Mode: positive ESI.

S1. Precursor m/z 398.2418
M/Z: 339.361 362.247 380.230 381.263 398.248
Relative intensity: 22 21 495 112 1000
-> Neutral losses: H2O to 380.230. No formula scored well. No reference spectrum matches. Eluted at 9.4 min.

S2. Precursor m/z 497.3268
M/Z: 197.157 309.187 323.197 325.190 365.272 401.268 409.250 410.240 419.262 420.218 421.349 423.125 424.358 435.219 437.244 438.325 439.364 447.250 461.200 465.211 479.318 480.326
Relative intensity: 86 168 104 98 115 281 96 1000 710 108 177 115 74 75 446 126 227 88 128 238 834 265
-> Ion formula probably C31H45O5+. The call may need more than this one scan. Eluted at 9.8 min.

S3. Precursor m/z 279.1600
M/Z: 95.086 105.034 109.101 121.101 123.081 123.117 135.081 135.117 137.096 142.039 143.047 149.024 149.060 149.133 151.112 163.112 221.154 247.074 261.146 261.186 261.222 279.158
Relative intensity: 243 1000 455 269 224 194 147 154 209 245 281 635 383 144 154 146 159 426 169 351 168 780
label: [C7H11+] [C7H5O+] [C8H13+] [C9H13+] [C8H11O+] [C9H15+] [C9H11O+] [C10H15+] [C9H13O+] - - [C8H5O3+] [C9H9O2+] [C11H17+] [C10H15O+] [C11H15O+] [C14H21O2+ loss of C2H2O2] - - - - [precursor]
-> Ion formula probably C16H23O4+. Eluted at 9.5 min.

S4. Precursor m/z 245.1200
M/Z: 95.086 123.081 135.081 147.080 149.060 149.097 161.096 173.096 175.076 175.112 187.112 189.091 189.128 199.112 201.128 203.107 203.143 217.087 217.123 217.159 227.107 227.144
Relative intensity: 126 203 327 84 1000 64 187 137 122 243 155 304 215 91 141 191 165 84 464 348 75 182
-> Low-mass fragments fit 149.097 C10H13O+, 95.086 C7H11+. No formula scored well. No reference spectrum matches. Eluted at 9.6 min.

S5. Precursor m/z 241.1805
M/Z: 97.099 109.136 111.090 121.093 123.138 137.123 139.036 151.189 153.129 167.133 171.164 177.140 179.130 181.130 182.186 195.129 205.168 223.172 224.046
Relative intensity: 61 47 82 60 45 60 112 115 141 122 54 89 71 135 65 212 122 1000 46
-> Composition C14H25O3+; not identified further. This scan alone may not settle the call. Eluted at 9.7 min.

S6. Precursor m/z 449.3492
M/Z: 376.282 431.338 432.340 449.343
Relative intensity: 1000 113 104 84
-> Neutral losses: H2O to 431.338. Formula candidates: C24H49O7+ (40% of fragment height). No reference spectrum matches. Eluted at 9.3 min.

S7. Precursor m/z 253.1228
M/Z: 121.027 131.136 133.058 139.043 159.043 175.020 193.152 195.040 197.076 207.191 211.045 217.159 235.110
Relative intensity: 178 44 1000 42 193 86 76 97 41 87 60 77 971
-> Composition C17H17O2+; not identified further. This scan alone may not settle the call. Eluted at 9.4 min.

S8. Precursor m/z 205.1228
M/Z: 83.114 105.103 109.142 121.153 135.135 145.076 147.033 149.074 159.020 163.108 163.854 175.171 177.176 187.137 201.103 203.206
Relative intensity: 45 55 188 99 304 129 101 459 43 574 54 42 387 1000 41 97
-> Low-mass fragments fit 145.076 C9H9N2+. No formula scored well. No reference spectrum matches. Eluted at 9.5 min.

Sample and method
Sample origin: Homo sapiens
Acquired on: LTQ Orbitrap Velos
Run details: treatment: mock infection; time: 0 h; method: lipidomics, positive mode, LC-MS/MS, LTQ Orbitrap Velos; material: primary human airway epithelial cells; extract: MPLEx chloroform/methanol, lipid phase
Dataset: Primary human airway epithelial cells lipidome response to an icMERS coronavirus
